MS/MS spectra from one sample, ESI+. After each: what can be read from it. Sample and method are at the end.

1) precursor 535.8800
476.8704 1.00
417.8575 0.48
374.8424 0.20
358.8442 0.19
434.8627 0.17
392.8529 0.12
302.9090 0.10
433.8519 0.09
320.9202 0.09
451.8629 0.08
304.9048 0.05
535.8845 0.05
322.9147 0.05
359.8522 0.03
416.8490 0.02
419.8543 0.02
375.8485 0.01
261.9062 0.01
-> Reads as inorganic or metal-containing ion. Confidence 0.80. Retention time: 1035 s.

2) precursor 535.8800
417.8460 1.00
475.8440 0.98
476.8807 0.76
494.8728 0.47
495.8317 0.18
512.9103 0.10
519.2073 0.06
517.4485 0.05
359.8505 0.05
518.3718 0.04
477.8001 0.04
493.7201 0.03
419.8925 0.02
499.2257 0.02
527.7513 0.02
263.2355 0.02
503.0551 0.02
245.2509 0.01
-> Reads as inorganic or metal-containing ion. This scan alone may not settle the call. Confidence 0.78. Retention time: 1035 s.

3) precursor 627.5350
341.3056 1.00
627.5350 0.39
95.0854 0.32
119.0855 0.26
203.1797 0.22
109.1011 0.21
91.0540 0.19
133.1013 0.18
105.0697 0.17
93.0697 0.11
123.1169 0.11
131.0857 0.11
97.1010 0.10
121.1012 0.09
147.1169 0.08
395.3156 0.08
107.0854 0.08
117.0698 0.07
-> Tentative composition C41H71O4+. Retention time: 1038 s.
Peaks:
m/z 91.0540 C7H7+
m/z 93.0697 C7H9+
m/z 95.0854 C7H11+
m/z 97.1010 C7H13+
m/z 105.0697 C8H9+
m/z 107.0854 C8H11+
m/z 109.1011 C8H13+
m/z 117.0698 C9H9+
m/z 119.0855 C9H11+
m/z 121.1012 C9H13+
m/z 123.1169 C9H15+
m/z 131.0857 C10H11+
m/z 133.1013 C10H13+
m/z 147.1169 C11H15+
m/z 203.1797 C15H23+
m/z 341.3056 C21H41O3+
m/z 395.3156 C24H43O4+
m/z 627.5350 C41H71O4+ (precursor)

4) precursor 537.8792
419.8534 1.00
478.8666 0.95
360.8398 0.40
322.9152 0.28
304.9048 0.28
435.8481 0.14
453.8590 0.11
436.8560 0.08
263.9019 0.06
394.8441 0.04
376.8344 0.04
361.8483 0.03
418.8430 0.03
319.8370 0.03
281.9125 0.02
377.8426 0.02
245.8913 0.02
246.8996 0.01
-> Reads as inorganic or metal-containing ion. Confidence 0.80. Retention time: 1039 s.

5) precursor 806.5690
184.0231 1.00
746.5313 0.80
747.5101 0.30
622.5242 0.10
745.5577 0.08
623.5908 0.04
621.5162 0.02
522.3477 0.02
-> Tentative composition C46H81NO8P+. This scan alone may not settle the call. Retention time: 1060 s.

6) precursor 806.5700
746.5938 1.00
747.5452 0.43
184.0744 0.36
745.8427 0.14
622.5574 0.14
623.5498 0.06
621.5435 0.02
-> Tentative composition C46H81NO8P+. Retention time: 1069 s.

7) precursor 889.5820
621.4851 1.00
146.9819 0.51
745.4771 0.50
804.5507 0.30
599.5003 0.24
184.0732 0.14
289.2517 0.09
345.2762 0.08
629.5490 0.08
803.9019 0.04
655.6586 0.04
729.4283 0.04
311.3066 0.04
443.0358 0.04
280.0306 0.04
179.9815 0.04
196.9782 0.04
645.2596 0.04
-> Probably PI 38:3, C47H85O13P, as [M+H]+. This scan alone may not settle the call. Confidence 0.75. Retention time: 1075 s.
Peaks:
m/z 184.0732 C9H12O4+•
m/z 289.2517 C20H33O+
m/z 621.4851 C34H70O7P+
m/z 629.5490 C41H73O4+
m/z 804.5507 C43H81O11P+•

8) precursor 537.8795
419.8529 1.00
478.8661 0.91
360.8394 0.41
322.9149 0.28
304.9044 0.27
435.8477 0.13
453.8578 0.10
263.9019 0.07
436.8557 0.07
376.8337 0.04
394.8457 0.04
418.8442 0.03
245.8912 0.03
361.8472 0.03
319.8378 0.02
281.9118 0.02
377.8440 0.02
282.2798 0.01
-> Reads as inorganic or metal-containing ion. Confidence 0.80. Retention time: 1086 s.

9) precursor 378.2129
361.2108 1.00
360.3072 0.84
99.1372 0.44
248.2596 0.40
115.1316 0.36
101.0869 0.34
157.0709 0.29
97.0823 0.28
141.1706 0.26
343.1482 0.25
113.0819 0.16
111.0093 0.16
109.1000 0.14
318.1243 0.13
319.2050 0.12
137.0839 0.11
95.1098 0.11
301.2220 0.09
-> Fragments with one fitting formula: 113.0819 C4H9N4+. Retention time: 1086 s.

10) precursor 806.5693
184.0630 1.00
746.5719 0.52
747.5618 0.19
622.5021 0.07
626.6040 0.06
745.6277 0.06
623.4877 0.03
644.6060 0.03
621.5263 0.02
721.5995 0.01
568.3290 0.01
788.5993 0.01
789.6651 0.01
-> Tentative composition C46H81NO8P+. Retention time: 1092 s.

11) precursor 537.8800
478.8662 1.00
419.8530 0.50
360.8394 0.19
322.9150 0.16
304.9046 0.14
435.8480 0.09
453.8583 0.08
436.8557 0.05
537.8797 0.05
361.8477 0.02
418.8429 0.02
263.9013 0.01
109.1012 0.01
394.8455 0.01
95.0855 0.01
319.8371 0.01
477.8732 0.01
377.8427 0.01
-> Reads as inorganic or metal-containing ion. Confidence 0.80. Retention time: 1093 s.

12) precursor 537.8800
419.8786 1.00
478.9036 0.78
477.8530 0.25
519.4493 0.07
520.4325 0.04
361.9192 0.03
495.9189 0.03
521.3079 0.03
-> Reads as inorganic or metal-containing ion. This scan alone may not settle the call. Confidence 0.78. Retention time: 1093 s.

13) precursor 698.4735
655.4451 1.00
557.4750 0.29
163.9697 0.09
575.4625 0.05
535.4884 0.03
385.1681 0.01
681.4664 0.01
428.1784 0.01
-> The ion is C36H70NNaO8P+. This scan alone may not settle the call. Much of the strong signal is not assigned to this ion. Retention time: 1094 s.

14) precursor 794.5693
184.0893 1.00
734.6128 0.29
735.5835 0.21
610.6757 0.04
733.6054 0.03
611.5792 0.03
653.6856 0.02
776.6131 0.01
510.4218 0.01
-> Tentative composition C45H81NO8P+. Retention time: 1095 s.

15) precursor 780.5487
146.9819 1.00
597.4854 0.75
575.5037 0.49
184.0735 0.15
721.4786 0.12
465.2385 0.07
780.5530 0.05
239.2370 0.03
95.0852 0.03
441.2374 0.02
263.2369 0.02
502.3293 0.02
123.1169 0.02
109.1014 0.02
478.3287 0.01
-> Likely formula C42H80NO8P ([M+Na]+, ion C42H80NNaO8P+). Likely class: Glycerophospholipids. Confidence 0.83. Retention time: 1155 s.
Peaks:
m/z 146.9819 C2H5NaO4P+
m/z 465.2385 C23H39NaO6P+
m/z 721.4786 C39H71NaO8P+ (loss of C3H9N)
m/z 780.5530 C42H80NNaO8P+ (precursor)

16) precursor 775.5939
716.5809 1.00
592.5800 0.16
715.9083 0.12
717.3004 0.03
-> Probably PC 34:2, C42H80NO8P, as [M+NH4]+. This scan alone may not settle the call. Confidence 0.73. Retention time: 1172 s.

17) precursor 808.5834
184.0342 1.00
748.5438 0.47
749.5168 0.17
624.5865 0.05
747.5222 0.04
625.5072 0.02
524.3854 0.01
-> Tentative composition C46H83NO8P+. Retention time: 1180 s.

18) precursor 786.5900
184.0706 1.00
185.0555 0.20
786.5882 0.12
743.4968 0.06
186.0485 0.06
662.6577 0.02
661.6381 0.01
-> Tentative composition C44H83NO8P+. The selected precursor is its M+2 isotope peak. Retention time: 1199 s.

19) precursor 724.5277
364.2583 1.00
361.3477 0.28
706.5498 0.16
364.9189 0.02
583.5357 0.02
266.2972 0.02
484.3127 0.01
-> The ion is C41H75NO7P+. This scan alone may not settle the call. Retention time: 1218 s.

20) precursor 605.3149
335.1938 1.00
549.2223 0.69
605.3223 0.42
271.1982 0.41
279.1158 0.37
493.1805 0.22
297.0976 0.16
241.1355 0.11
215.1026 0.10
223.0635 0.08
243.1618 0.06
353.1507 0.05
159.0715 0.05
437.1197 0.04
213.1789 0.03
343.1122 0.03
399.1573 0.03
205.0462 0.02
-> The ion is C33H51O6P2+. This scan alone may not settle the call. Retention time: 1228 s.

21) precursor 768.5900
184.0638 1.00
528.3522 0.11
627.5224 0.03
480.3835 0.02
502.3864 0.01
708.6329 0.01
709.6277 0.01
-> Tentative composition C44H83NO7P+. Retention time: 1235 s.

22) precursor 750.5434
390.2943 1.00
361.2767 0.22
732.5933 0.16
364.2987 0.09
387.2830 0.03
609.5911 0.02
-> Tentative composition C43H77NO7P+. Retention time: 1236 s.

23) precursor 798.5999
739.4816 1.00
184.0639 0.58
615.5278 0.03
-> Tentative composition C45H85NO8P+. This scan alone may not settle the call. Much of the strong signal is not assigned to this ion. Retention time: 1238 s.

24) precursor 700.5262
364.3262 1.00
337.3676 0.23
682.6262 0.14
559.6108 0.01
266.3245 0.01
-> The ion is C39H75NO7P+. Likely class: Glycerophospholipids. This scan alone may not settle the call. Confidence 0.97. Retention time: 1240 s.

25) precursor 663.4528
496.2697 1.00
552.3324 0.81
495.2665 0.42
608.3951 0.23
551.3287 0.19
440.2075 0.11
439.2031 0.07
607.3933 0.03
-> Likely Tris(2,4-di-tert-butylphenyl)phosphate, CC(C)(C)c1ccc(OP(=O)(Oc2ccc(C(C)(C)C)cc2C(C)(C)C)Oc2ccc(C(C)(C)C)cc2C(C)(C)C)c(C(C)(C)C)c1 (C42H63O4P, [M+H]+). Retention time: 1275 s.

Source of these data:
Instrument: LTQ Velos ETD
Method: LC-MS/MS lipidomics positive mode
Run type: pooled QC
Title: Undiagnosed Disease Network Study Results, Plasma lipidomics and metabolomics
